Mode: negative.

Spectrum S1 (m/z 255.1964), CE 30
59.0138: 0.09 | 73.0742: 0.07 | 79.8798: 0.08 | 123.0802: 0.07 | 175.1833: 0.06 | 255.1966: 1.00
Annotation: Best ion formula, uncertain: C15H27O3-. The spectrum may be mixed. RT 116 s.

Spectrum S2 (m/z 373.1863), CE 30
57.0346: 0.19 (C3H5O-) | 59.0137: 1.00 (C2H3O2-) | 74.8934: 0.16 | 87.0087: 0.38 (C3H3O3-) | 357.0139: 0.82
Annotation: Best ion formula, uncertain: C18H29O8-. Confidence 0.52. The spectrum may be mixed. RT 116 s.

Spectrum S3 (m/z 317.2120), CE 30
57.0346: 0.26 (C3H5O-) | 59.0138: 1.00 (C2H3O2-) | 87.0089: 0.15 (C3H3O3-) | 99.0454: 0.26 (C5H7O2-) | 143.0719: 0.11 (C7H11O3-) | 235.9745: 0.22 | 317.2107: 0.45 (precursor)
Annotation: Best ion formula, uncertain: C20H29O3-. Confidence 0.85. The spectrum may be mixed. RT 116 s.

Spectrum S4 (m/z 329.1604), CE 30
52.0731: 0.28 | 59.0140: 1.00 (C2H3O2-) | 71.8914: 0.25 | 75.0938: 0.29 | 87.0092: 0.32 (C3H3O3-) | 97.0660: 0.24 (C6H9O-) | 143.0715: 0.30 (C7H11O3-) | 296.8007: 0.23 | 329.1620: 0.72 (precursor)
Annotation: Best ion formula, uncertain: C16H25O7-. A better scan would help confirm this. Confidence 0.87. The spectrum may be mixed. RT 116 s.

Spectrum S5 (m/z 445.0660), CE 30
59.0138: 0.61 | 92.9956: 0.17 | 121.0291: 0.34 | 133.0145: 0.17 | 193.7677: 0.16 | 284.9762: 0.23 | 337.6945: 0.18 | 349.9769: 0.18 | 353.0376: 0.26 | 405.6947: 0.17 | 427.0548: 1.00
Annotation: Likely metal adduct ion. Confidence 0.51. The spectrum may be mixed. RT 116 s.

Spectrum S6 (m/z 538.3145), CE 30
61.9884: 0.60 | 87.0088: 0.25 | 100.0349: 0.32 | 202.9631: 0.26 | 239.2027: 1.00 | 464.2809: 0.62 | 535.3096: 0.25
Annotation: Ion formula C25H49NO9P-; adduct and structure open. A better scan would help confirm this. RT 117 s.

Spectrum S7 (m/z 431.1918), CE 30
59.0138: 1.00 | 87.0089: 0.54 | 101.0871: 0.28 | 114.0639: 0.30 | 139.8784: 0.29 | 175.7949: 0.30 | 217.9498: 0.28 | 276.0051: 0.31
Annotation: Best ion formula, uncertain: C20H31O10-. Some main peaks are unassigned, so the spectrum may be mixed. The spectrum may be mixed. RT 117 s.

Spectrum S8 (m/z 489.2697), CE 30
59.0137: 1.00 (C2H3O2-) | 61.9884: 0.31 | 87.0085: 0.75 (C3H3O3-) | 283.1101: 0.38 | 489.2732: 0.46 (precursor)
Annotation: Best ion formula, uncertain: C24H41O10-. This ion alone may not settle the call. Confidence 0.77. The spectrum may be mixed. RT 117 s.

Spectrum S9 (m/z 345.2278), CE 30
59.0139: 1.00 (C2H3O2-) | 87.0091: 0.32 (C3H3O3-) | 97.0656: 0.17 (C6H9O-) | 97.9131: 0.16 | 107.1006: 0.16 | 113.0607: 0.16 (C6H9O2-) | 236.8938: 0.17
Annotation: Best ion formula, uncertain: C18H33O6-. Confidence 0.85. The spectrum may be mixed. RT 117 s.

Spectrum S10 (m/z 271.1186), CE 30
59.0137: 0.51 (C2H3O2-) | 87.0088: 0.66 (C3H3O3-) | 141.0567: 0.42 (C7H9O3-) | 271.1200: 1.00 (precursor)
Annotation: Best ion formula, uncertain: C13H19O6-. Confidence 0.72. The spectrum may be mixed. RT 118 s.

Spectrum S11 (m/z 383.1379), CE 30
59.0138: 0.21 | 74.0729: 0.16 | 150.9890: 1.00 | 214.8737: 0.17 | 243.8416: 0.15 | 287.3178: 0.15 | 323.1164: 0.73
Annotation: Precursor loses C2H4O2 to 323.1164. The spectrum may be mixed. RT 118 s.

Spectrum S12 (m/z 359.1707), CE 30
59.0138: 1.00 (C2H3O2-) | 87.0093: 0.18 (C3H3O3-) | 127.1114: 0.14 | 170.8635: 0.15 | 296.9696: 0.16 | 315.2324: 0.17 | 329.2569: 0.13
Annotation: Ion formula C17H27O8-; adduct and structure open. A better scan would help confirm this. Confidence 0.97. The spectrum may be mixed. RT 118 s.

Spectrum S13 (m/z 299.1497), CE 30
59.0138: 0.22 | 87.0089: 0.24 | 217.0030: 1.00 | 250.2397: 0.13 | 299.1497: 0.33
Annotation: Best ion formula, uncertain: C15H23O6-. This ion alone may not settle the call. The spectrum may be mixed. RT 118 s.

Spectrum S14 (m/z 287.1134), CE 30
59.0137: 1.00 (C2H3O2-) | 105.9782: 0.15 | 153.1578: 0.15 | 287.1137: 0.36 (precursor)
Annotation: Best ion formula, uncertain: C13H19O7-. Confidence 0.54. The spectrum may be mixed. RT 118 s.

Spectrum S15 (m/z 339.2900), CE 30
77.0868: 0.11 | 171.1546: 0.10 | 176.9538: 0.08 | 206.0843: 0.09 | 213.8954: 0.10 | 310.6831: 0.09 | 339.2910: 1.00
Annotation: Best ion formula, uncertain: C21H39O3-. The spectrum may be mixed. RT 118 s.

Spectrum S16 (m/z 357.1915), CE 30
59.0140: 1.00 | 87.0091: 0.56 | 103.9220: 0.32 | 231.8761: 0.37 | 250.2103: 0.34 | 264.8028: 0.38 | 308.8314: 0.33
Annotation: Best ion formula, uncertain: C18H29O7-. Some main peaks are unassigned, so the spectrum may be mixed. The spectrum may be mixed. RT 118 s.

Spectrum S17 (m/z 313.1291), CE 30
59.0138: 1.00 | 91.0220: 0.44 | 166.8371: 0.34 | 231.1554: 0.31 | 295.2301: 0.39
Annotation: Best ion formula, uncertain: C15H21O7-. A better scan would help confirm this. The spectrum may be mixed. RT 118 s.

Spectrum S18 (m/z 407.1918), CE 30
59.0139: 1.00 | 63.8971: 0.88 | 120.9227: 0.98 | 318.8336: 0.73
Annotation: Ion formula C18H31O10-; adduct and structure open. Some main peaks are unassigned, so the spectrum may be mixed. RT 118 s.

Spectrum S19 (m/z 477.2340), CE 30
59.0138: 1.00 (C2H3O2-) | 67.0712: 0.22 | 72.0850: 0.23 | 97.0660: 0.28 (C6H9O-) | 99.0451: 0.27 (C5H7O2-) | 166.9151: 0.23 | 375.9441: 0.27
Annotation: Best ion formula, uncertain: C22H37O11-. Confidence 0.54. The spectrum may be mixed. RT 118 s.

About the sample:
MS platform: Thermo Orbitrap ID-X Tribrid
Sample: run type: pooled QC; method: negative mode lipidomics, C18; chromatography: Reversed phase; Thermo Accucore Vanquish C18+ UHPLC (100 x 2.1mm, 1.5um); material: Worms
Study: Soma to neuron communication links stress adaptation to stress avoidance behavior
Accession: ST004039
